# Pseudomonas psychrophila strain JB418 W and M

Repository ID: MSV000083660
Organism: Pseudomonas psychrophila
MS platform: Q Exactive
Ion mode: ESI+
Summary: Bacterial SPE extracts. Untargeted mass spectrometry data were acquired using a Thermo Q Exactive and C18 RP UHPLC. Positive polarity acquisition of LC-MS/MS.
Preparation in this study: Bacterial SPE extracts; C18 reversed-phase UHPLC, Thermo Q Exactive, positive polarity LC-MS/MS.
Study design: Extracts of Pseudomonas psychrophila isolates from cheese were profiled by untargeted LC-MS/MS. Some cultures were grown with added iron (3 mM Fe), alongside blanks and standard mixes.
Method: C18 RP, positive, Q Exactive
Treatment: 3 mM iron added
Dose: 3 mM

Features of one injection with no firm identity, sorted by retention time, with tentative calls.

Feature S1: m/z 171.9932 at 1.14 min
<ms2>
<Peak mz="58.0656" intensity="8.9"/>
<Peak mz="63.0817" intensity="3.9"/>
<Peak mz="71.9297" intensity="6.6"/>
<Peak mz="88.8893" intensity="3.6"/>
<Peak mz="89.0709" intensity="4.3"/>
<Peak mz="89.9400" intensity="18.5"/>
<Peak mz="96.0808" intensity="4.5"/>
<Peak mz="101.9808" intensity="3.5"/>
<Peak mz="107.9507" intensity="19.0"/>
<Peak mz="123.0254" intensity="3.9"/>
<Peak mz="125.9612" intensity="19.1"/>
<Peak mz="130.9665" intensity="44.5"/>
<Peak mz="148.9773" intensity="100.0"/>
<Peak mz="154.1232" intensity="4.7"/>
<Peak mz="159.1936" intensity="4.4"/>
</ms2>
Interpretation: Reads as inorganic or metal-containing ion.

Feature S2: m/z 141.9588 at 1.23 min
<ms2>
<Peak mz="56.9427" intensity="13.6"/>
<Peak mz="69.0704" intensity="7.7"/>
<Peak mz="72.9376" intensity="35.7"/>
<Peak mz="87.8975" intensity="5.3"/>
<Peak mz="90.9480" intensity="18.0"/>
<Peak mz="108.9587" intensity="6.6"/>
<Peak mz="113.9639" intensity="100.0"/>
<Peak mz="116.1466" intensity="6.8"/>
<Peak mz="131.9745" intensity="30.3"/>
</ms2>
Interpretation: Reads as inorganic or metal-containing ion.

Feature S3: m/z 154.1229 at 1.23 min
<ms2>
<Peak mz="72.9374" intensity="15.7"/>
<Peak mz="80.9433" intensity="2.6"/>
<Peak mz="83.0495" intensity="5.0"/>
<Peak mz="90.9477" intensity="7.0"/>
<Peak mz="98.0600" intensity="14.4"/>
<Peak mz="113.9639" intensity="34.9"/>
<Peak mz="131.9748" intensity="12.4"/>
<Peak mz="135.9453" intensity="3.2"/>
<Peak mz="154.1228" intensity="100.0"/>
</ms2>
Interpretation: C9H16NO+; most likely C9H15NO as [M+H]+. No structure assigned.

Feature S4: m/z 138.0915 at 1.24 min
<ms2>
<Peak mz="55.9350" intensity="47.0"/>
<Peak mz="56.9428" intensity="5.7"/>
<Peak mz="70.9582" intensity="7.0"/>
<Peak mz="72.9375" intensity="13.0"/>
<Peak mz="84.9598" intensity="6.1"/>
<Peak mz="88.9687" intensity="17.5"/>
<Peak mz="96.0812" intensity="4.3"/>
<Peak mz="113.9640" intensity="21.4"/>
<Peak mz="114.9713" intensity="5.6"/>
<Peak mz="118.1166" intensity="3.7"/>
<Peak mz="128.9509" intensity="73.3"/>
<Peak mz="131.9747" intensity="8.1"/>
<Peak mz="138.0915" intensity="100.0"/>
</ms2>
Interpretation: Reads as inorganic or metal-containing ion.

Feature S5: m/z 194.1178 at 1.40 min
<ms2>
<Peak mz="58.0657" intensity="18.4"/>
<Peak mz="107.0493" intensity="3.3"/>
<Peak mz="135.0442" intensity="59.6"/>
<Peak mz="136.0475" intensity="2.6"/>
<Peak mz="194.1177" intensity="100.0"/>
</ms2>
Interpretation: [M]+ of C11H16NO2; best candidate, uncertain: (4-carboxyphenyl)methyl-trimethylazanium, C[N+](C)(C)Cc1ccc(C(=O)O)cc1.
Ranked candidates for C11H16NO2 [M]+: (4-carboxyphenyl)methyl-trimethylazanium, C[N+](C)(C)Cc1ccc(C(=O)O)cc1 58% | (3-carboxyphenyl)methyl-trimethylazanium, C[N+](C)(C)Cc1cccc(C(=O)O)c1 6% | other 36%
Peak formulas, by exact mass: m/z 194.1177 C11H16NO2+ (precursor) | m/z 135.0442 C8H7O2+ | m/z 107.0493 C7H7O+ | m/z 58.0657 C3H8N+

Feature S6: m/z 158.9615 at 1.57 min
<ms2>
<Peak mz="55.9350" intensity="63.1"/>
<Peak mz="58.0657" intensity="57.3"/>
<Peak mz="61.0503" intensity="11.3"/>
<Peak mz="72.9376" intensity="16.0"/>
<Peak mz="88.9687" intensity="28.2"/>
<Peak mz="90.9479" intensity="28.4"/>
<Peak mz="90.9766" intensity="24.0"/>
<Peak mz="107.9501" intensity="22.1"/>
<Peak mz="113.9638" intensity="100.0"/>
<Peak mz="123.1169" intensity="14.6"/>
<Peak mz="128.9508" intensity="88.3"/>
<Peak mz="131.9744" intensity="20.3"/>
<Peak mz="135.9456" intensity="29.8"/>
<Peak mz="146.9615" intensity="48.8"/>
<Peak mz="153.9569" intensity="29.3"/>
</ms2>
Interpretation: Reads as inorganic or metal-containing ion.

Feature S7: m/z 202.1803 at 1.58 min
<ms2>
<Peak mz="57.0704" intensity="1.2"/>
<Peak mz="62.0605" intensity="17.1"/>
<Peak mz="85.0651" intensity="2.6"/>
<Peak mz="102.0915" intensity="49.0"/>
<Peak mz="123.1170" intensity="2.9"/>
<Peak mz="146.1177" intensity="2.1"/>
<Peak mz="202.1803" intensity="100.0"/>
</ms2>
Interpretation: Tentatively 4-Hydroxy-1-(2-hydroxyethyl)-2,2,6,6-tetramethylpiperidine, CC1(C)CC(O)CC(C)(C)N1CCO or a related isomer (C11H23NO2, [M+H]+). Likely class: Piperidines.
Ranked candidates for C11H23NO2 [M+H]+: 4-Hydroxy-1-(2-hydroxyethyl)-2,2,6,6-tetramethylpiperidine, CC1(C)CC(O)CC(C)(C)N1CCO 39% | 1-(2-hydroxyethyl)-2,2,5,6-tetramethylpiperidin-4-ol, CC1C(O)CC(C)(C)N(CCO)C1C 4% | 1-(2-hydroxyethyl)-2,2,5,5-tetramethylpiperidin-4-ol, CC1(C)CN(CCO)C(C)(C)CC1O 4% | other 53%
Peak formulas, by exact mass: m/z 202.1803 C11H24NO2+ (precursor) | m/z 146.1177 C7H16NO2+ | m/z 123.1170 C9H15+ | m/z 102.0915 C5H12NO+ | m/z 85.0651 C5H9O+ | m/z 62.0605 C2H8NO+

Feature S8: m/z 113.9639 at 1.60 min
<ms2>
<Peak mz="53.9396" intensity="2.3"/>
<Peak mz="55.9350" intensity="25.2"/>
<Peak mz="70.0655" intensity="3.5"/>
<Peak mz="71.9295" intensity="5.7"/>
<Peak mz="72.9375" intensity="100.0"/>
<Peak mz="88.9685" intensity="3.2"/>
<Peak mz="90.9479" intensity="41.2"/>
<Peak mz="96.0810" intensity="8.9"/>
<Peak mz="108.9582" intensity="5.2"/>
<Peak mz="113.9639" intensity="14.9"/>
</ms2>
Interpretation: Reads as inorganic or metal-containing ion.
